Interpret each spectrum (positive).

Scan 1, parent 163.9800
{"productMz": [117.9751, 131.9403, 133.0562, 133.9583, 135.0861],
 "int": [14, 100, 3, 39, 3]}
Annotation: Likely inorganic or metal-containing ion. This scan alone may not settle the call. Observed at 898 s.

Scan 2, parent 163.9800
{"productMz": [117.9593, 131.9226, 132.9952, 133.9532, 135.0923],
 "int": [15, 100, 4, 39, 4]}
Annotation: Likely inorganic or metal-containing ion. Observed at 895 s.

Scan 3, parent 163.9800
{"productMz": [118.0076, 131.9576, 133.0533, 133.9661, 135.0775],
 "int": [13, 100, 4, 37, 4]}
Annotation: Likely inorganic or metal-containing ion. This scan alone may not settle the call. Observed at 894 s.

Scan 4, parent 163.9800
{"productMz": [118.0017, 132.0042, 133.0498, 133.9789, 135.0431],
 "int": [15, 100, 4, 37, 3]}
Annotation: Likely inorganic or metal-containing ion. This scan alone may not settle the call. Observed at 897 s.

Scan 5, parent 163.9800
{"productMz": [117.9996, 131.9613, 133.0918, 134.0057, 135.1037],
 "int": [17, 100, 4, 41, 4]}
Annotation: Likely inorganic or metal-containing ion. This scan alone may not settle the call. Observed at 893 s.

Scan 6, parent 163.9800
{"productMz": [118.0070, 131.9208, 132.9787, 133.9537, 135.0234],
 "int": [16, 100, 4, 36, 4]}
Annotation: Likely inorganic or metal-containing ion. Observed at 900 s.

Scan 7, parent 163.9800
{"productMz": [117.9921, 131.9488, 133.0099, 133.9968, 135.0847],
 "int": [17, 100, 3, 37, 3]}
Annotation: Likely inorganic or metal-containing ion. This scan alone may not settle the call. Observed at 896 s.

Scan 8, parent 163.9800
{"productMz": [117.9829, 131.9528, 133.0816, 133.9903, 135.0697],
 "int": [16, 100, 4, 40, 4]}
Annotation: Likely inorganic or metal-containing ion. This scan alone may not settle the call. Observed at 899 s.

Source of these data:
Source: Homo sapiens
Mass spectrometer: LTQ Orbitrap Velos (Thermo Scientific)
Preparation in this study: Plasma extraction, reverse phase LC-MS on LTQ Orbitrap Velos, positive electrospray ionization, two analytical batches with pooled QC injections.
This injection: material: maternal plasma
Dataset: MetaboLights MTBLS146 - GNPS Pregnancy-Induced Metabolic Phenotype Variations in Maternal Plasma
Keywords: Homo sapiens
Repository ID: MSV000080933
